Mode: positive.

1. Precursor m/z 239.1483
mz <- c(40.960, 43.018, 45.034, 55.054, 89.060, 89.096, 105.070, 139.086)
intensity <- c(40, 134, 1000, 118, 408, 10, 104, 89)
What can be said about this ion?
Tentatively pentaethylene glycol, OCCOCCOCCOCCOCCO (C10H22O6, [M+H]+). Estimated probability 0.51. RT = 57.6 min.
Assigned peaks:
  43.018 C2H3O+
  45.034 C2H5O+
  55.054 C4H7+
  89.060 C4H9O2+
  105.070 C8H9+
Structure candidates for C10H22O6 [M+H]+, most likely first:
  pentaethylene glycol, OCCOCCOCCOCCOCCO (0.51)
  not listed (0.49)

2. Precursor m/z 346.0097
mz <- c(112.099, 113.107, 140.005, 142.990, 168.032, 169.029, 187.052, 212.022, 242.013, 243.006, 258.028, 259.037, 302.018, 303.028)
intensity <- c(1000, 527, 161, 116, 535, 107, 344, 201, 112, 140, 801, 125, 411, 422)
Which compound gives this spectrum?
Small ions: 113.107 C6H13N2+. No confident formula. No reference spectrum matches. RT = 57.6 min

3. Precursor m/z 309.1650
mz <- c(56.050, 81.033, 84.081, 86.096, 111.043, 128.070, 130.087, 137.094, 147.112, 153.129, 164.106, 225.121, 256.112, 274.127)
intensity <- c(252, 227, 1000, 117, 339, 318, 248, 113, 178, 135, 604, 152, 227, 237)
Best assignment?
Tentatively fructosyl-lysine, NC(CCCCNCC(=O)C(O)C(O)C(O)CO)C(=O)O (C12H24N2O7, [M+H]+). Estimated probability 0.58. RT = 57.7 min.
Assigned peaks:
  56.050 C3H6N+
  81.033 C5H5O+
  84.081 C5H10N+
  86.096 C5H12N+
  111.043 C6H7O2+
  128.070 C6H10NO2+
  130.087 C6H12NO2+
  147.112 C6H15N2O2+
  164.106 C10H14NO+
  274.127 C12H20NO6+ (H2O + NH3 lost)
Structure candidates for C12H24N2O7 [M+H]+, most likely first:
  fructosyl-lysine, NC(CCCCNCC(=O)C(O)C(O)C(O)CO)C(=O)O (0.58)
  not listed (0.42)

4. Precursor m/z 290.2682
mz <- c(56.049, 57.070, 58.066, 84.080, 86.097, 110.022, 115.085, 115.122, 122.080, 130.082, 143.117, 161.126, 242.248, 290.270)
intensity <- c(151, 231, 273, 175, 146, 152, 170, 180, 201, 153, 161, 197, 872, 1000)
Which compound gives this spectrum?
Best ion formula, uncertain: C16H36NO3+. Estimated probability 0.86. RT = 57.8 min.
Assigned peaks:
  56.049 C3H6N+
  57.070 C4H9+
  58.066 C3H8N+
  84.080 C5H10N+
  86.097 C5H12N+
  122.080 C4H12NO3+
  242.248 C15H32NO+ (CH4O2 lost)
  290.270 C16H36NO3+ precursor
Structure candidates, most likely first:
  hydroxyhexadecanoate, CCCCCCCCCCCCCCC(O)C(=O)O as [M+NH4]+ (0.19)
  16-hydroxypalmitic acid, O=C(O)CCCCCCCCCCCCCCCO as [M+NH4]+ (0.09)
  N,N-bis(2-hydroxyethyl)dodecan-1-amine oxide, CCCCCCCCCCCC[N+]([O-])(CCO)CCO as [M+H]+ (0.05)
  not listed (0.67)

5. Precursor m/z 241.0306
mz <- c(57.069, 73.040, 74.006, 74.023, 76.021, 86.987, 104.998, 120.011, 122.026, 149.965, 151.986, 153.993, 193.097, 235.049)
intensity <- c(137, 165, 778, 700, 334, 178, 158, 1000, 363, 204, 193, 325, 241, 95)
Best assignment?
Likely Cystine, NC(CSSCC(N)C(=O)O)C(=O)O (C6H12N2O4S2, [M+H]+). Class: Carboxylic acids and derivatives. Estimated probability 0.79. RT = 57.8 min.
Assigned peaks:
  57.069 C4H9+
  73.040 C2H5N2O+
  74.006 C2H4NS+
  74.023 C2H4NO2+
  76.021 C2H6NS+
  120.011 C3H6NO2S+
  122.026 C3H8NO2S+
Structure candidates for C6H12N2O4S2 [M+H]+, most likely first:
  Cystine, NC(CSSCC(N)C(=O)O)C(=O)O (0.79)
  not listed (0.21)

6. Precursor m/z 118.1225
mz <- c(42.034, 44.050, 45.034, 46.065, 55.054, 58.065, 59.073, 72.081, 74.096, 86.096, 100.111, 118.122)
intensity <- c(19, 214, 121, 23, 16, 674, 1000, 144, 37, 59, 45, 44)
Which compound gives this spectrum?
Likely N,N-Diethylethanolamine, CCN(CC)CCO (C6H15NO, [M+H]+). Class: Organonitrogen compounds. Estimated probability 0.80. RT = 57.9 min.
Assigned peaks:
  44.050 C2H6N+ (C4H10O lost)
  45.034 C2H5O+ (C4H11N lost)
  58.065 C3H8N+ (C3H8O lost)
  72.081 C4H10N+ (C2H6O lost)
  86.096 C5H12N+ (CH4O lost)
  100.111 C6H14N+ (H2O lost)
  118.122 C6H16NO+ precursor
Structure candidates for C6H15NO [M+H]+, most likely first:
  N,N-Diethylethanolamine, CCN(CC)CCO (0.80)
  not listed (0.20)

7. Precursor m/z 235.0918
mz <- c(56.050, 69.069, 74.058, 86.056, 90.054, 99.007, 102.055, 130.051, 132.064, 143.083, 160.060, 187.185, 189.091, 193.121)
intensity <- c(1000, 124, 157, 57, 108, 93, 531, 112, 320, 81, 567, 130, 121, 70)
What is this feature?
Tentatively Ethylenediaminetriacetic acid, O=C(O)CNCCN(CC(=O)O)CC(=O)O (C8H14N2O6, [M+H]+). Class: Carboxylic acids and derivatives. Estimated probability 0.67. RT = 57.9 min.
Assigned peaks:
  56.050 C3H6N+
  69.069 C5H9+
  90.054 C3H8NO2+
  99.007 C4H3O3+
  102.055 C4H8NO2+
  130.051 C5H8NO3+
  132.064 C5H10NO3+
  160.060 C6H10NO4+ (C2H5NO2 lost)
Structure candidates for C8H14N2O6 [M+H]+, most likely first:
  Ethylenediaminetriacetic acid, O=C(O)CNCCN(CC(=O)O)CC(=O)O (0.67)
  not listed (0.33)

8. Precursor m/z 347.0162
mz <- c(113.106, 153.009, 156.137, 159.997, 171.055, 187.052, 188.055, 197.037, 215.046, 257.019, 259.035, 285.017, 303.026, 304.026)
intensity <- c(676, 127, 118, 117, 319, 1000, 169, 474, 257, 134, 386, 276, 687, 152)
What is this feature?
Best ion formula, uncertain: C17H8NaO7+. This scan alone may not settle the call. RT = 57.9 min

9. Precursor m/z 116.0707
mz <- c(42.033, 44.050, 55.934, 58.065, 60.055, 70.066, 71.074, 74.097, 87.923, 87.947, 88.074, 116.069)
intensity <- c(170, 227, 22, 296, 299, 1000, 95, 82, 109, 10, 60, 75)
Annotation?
The ion is C5H10NO2+. This scan alone may not settle the call. RT = 58.0 min

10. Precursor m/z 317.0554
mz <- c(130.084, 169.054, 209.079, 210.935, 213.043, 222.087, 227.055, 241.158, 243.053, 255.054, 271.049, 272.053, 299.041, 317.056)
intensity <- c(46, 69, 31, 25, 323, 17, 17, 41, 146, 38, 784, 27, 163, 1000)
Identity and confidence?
Precursor loses CH2O2 to 271.049. Candidate ion formulas, none certain: C12H15Cl2N4O2+ (score 0.28, explains 70%). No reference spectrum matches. RT = 58.0 min

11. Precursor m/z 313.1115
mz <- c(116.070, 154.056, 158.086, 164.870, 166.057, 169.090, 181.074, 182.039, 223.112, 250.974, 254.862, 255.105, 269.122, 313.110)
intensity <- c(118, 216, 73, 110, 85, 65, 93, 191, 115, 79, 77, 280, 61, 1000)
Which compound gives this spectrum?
Best ion formula, uncertain: C10H18N4NaO6+. This scan alone may not settle the call. RT = 58.1 min

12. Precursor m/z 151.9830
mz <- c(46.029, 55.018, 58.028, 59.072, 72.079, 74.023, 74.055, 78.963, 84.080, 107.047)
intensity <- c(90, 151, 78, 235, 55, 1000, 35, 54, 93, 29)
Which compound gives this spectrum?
Candidate ion formulas, none certain: C3H6NO2S2+ (score 0.80, explains 55%). Under C3H6NO2S2+: main product ions: 74.023 C2H4NO2+, 58.028 C2H4NO+, 55.018 C3H3O+, 46.029 CH4NO+. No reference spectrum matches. RT = 58.1 min

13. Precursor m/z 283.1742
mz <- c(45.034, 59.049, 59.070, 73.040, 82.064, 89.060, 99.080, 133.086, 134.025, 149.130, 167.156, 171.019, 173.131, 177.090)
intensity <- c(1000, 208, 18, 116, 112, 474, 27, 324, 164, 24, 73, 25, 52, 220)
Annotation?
Tentatively Hexaethylene glycol, OCCOCCOCCOCCOCCOCCO (C12H26O7, [M+H]+). Estimated probability 0.67. RT = 58.1 min.
Assigned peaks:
  45.034 C2H5O+
  59.049 C3H7O+
  89.060 C4H9O2+
  133.086 C6H13O3+
Structure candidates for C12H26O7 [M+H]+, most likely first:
  Hexaethylene glycol, OCCOCCOCCOCCOCCOCCO (0.67)
  not listed (0.33)

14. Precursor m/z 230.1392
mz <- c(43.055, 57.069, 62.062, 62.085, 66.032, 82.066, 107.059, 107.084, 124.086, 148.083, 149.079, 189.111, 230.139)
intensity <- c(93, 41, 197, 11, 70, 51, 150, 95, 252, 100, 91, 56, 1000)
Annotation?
The ion is C12H16N5+. This scan alone may not settle the call. RT = 58.1 min

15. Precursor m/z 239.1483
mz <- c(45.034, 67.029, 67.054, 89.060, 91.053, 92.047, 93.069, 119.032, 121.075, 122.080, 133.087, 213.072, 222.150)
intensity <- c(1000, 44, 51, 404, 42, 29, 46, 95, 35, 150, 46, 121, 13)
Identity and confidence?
Likely pentaethylene glycol, OCCOCCOCCOCCOCCO or a close isomer (C10H22O6, [M+H]+). Estimated probability 0.77. RT = 58.2 min.
Assigned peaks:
  45.034 C2H5O+
  67.054 C5H7+
  89.060 C4H9O2+
  93.069 C7H9+
  133.087 C6H13O3+
Structure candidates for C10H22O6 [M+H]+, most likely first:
  pentaethylene glycol, OCCOCCOCCOCCOCCO (0.37)
  not listed (0.63)

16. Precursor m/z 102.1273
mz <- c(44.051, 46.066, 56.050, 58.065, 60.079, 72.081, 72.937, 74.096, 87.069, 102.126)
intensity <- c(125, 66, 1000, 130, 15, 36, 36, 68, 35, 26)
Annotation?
Likely formula C6H15N ([M+H]+, ion C6H16N+). RT = 58.2 min

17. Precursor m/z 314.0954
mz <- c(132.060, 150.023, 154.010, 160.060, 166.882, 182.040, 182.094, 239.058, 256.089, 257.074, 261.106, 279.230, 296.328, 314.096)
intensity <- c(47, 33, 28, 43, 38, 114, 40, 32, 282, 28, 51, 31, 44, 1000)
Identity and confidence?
Likely formula C10H17N3O7 ([M+Na]+, ion C10H17N3NaO7+). Estimated probability 0.80. RT = 58.3 min.
Assigned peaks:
  160.060 C6H10NO4+
  182.040 C3H8N3O6+
  256.089 C8H15N3NaO5+ (C2H2O2 lost)
  257.074 C8H14N2NaO6+ (C2H3NO lost)
  261.106 C10H17N2O6+ (NNaO lost)
  314.096 C10H17N3NaO7+ precursor
Structure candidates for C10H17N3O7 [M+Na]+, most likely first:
  NC(=O)CN(CCN(CC(=O)O)CC(=O)O)CC(=O)O (0.24)
  not listed (0.76)

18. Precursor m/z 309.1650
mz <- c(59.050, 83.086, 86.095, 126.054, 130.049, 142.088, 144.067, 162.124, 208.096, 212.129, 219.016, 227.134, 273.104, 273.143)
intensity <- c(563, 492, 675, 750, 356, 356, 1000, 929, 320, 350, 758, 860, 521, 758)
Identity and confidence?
Precursor loses 2 H2O to 273.143. Small ions: 83.086 C6H11+, 59.050 C3H7O+. No confident formula. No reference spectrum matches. RT = 58.3 min

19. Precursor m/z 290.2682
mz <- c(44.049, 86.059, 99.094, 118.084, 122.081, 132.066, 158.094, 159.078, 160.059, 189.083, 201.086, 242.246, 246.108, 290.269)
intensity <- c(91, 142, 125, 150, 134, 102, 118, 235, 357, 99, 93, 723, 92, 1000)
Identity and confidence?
Best ion formula, uncertain: C16H36NO3+. RT = 58.3 min

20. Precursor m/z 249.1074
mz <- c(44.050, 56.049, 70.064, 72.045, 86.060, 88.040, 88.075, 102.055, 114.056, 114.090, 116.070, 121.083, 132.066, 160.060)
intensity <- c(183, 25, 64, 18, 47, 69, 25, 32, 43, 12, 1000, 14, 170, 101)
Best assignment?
[M+H]+ of C9H16N2O6; a weak lead is 2-[2-[bis(carboxymethyl)amino]ethyl-methylamino]acetic acid, CN(CCN(CC(=O)O)CC(=O)O)CC(=O)O or something close to it. Estimated probability 0.51. RT = 58.3 min.
Assigned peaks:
  44.050 C2H6N+
  70.064 C4H8N+
  86.060 C4H8NO+
  88.040 C3H6NO2+
  114.056 C5H8NO2+
  116.070 C5H10NO2+
  132.066 C5H10NO3+
  160.060 C6H10NO4+ (C3H7NO2 lost)
Structure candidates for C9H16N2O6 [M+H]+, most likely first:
  2-[2-[bis(carboxymethyl)amino]ethyl-methylamino]acetic acid, CN(CCN(CC(=O)O)CC(=O)O)CC(=O)O (0.30)
  CC(NCCN(CC(=O)O)CC(=O)O)C(=O)O (in silico) (0.06)
  not listed (0.64)

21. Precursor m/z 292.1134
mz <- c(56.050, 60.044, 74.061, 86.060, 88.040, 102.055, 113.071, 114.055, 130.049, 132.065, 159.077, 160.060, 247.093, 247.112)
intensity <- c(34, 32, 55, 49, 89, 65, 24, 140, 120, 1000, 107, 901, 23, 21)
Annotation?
Tentatively NC(=O)CN(CCN(CC(=O)O)CC(=O)O)CC(=O)O (C10H17N3O7, [M+H]+). Class: Carboxylic acids and derivatives. Estimated probability 0.69. RT = 58.3 min.
Assigned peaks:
  74.061 C3H8NO+
  86.060 C4H8NO+
  88.040 C3H6NO2+
  102.055 C4H8NO2+
  114.055 C5H8NO2+
  130.049 C5H8NO3+
  132.065 C5H10NO3+
  159.077 C6H11N2O3+
  160.060 C6H10NO4+
Structure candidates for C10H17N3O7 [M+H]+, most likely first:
  NC(=O)CN(CCN(CC(=O)O)CC(=O)O)CC(=O)O (0.69)
  not listed (0.31)

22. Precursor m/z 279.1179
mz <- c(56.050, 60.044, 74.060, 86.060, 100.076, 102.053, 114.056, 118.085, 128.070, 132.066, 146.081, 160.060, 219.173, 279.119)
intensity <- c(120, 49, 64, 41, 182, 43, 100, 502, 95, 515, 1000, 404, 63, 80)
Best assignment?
Likely Hydroxyethylethylenediaminetriacetic acid, O=C(O)CN(CCO)CCN(CC(=O)O)CC(=O)O (C10H18N2O7, [M+H]+). Class: Carboxylic acids and derivatives. Estimated probability 0.80. RT = 58.4 min.
Assigned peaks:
  56.050 C3H6N+
  60.044 C2H6NO+
  74.060 C3H8NO+
  86.060 C4H8NO+
  100.076 C5H10NO+
  114.056 C5H8NO2+
  118.085 C5H12NO2+
  128.070 C6H10NO2+
  132.066 C5H10NO3+
  146.081 C6H12NO3+
  160.060 C6H10NO4+
  279.119 C10H19N2O7+ precursor
Structure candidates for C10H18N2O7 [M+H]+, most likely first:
  Hydroxyethylethylenediaminetriacetic acid, O=C(O)CN(CCO)CCN(CC(=O)O)CC(=O)O (0.80)
  not listed (0.20)

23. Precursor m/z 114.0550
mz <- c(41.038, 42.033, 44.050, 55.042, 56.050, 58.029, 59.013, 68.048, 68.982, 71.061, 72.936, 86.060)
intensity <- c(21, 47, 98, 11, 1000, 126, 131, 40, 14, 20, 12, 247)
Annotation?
Likely formula C5H7NO2 ([M+H]+, ion C5H8NO2+). Estimated probability 0.87. RT = 58.4 min.
Assigned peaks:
  42.033 C2H4N+ (C3H4O2 lost)
  44.050 C2H6N+ (C3H2O2 lost)
  56.050 C3H6N+ (C2H2O2 lost)
  58.029 C2H4NO+ (C3H4O lost)
  59.013 C2H3O2+ (C3H5N lost)
  86.060 C4H8NO+ (CO lost)
Structure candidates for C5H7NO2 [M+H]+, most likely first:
  N-Methylsuccinimide, CN1C(=O)CCC1=O (0.18)
  2-ethylidene-1,3-oxazolidin-4-one, CC=C1NC(=O)CO1 (0.03)
  not listed (0.79)

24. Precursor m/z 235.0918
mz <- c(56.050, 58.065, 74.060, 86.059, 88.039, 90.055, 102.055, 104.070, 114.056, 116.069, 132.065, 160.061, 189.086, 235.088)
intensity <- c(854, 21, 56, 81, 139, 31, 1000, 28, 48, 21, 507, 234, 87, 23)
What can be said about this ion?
[M+H]+ of C8H14N2O6; a weak lead is Ethylenediaminetriacetic acid, O=C(O)CNCCN(CC(=O)O)CC(=O)O or something close to it. Estimated probability 0.52. RT = 58.5 min.
Assigned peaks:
  56.050 C3H6N+
  74.060 C3H8NO+
  86.059 C4H8NO+
  88.039 C3H6NO2+
  102.055 C4H8NO2+
  114.056 C5H8NO2+
  132.065 C5H10NO3+
  160.061 C6H10NO4+ (C2H5NO2 lost)
  189.086 C7H13N2O4+ (CH2O2 lost)
Structure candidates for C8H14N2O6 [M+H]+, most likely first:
  Ethylenediaminetriacetic acid, O=C(O)CNCCN(CC(=O)O)CC(=O)O (0.40)
  not listed (0.60)

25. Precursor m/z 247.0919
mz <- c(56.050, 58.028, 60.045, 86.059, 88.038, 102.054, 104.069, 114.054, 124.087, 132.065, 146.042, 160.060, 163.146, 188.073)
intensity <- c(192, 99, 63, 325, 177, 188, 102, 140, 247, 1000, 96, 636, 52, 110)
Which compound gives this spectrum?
Likely formula C9H14N2O6 ([M+H]+, ion C9H15N2O6+). Class: Carboxylic acids and derivatives. Estimated probability 0.74. RT = 58.5 min.
Assigned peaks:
  56.050 C3H6N+
  58.028 C2H4NO+
  60.045 C2H6NO+
  86.059 C4H8NO+
  88.038 C3H6NO2+
  102.054 C4H8NO2+
  132.065 C5H10NO3+
  160.060 C6H10NO4+ (C3H5NO2 lost)
Structure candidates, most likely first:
  O=C(O)CN(CO)CCN(CC(=O)O)CC(=O)O as [M+H-H2O]+ (0.17)
  O=C(O)CN(CCN1COC(=O)C1)CC(=O)O as [M+H]+ (in silico) (0.11)
  C=[N+](CCN(CC(=O)O)CC(=O)O)CC(=O)O as [M]+ (0.04)
  not listed (0.68)

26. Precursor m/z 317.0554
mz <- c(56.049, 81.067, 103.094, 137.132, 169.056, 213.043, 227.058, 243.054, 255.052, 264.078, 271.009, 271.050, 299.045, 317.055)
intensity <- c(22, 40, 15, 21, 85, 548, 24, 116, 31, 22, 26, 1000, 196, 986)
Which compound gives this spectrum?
Precursor loses H2O to 299.045, CH2O2 to 271.050. Candidate ion formulas, none certain: C10H13N4O6S+ (score 0.18, explains 79%). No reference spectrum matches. RT = 58.5 min

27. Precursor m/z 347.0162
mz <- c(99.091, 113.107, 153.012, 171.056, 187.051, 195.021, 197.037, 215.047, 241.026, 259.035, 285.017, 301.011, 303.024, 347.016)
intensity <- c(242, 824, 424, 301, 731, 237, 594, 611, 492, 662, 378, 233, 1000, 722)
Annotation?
Precursor loses CH2O2 to 301.011. Small ions: 113.107 C6H13N2+, 99.091 C5H11N2+. No confident formula. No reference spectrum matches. RT = 58.6 min

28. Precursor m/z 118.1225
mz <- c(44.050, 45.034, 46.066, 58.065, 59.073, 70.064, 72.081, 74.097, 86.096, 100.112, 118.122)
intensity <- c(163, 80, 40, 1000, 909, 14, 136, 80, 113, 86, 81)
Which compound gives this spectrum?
Likely N,N-Diethylethanolamine, CCN(CC)CCO (C6H15NO, [M+H]+). Estimated probability 0.80. RT = 58.7 min.
Assigned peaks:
  44.050 C2H6N+ (C4H10O lost)
  45.034 C2H5O+ (C4H11N lost)
  46.066 C2H8N+ (C4H8O lost)
  58.065 C3H8N+ (C3H8O lost)
  72.081 C4H10N+ (C2H6O lost)
  74.097 C4H12N+ (C2H4O lost)
  86.096 C5H12N+ (CH4O lost)
  100.112 C6H14N+ (H2O lost)
  118.122 C6H16NO+ precursor
Structure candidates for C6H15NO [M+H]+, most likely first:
  N,N-Diethylethanolamine, CCN(CC)CCO (0.80)
  not listed (0.20)

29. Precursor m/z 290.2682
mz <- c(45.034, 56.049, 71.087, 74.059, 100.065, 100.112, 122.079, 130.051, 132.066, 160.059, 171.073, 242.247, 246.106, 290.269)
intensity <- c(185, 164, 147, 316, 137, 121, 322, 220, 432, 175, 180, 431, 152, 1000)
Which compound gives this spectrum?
Best ion formula, uncertain: C16H36NO3+. RT = 58.7 min

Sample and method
Organism: Homo sapiens
MS platform: 6545 Q-TOF LC/MS
Dose: 15 uL injection
Study: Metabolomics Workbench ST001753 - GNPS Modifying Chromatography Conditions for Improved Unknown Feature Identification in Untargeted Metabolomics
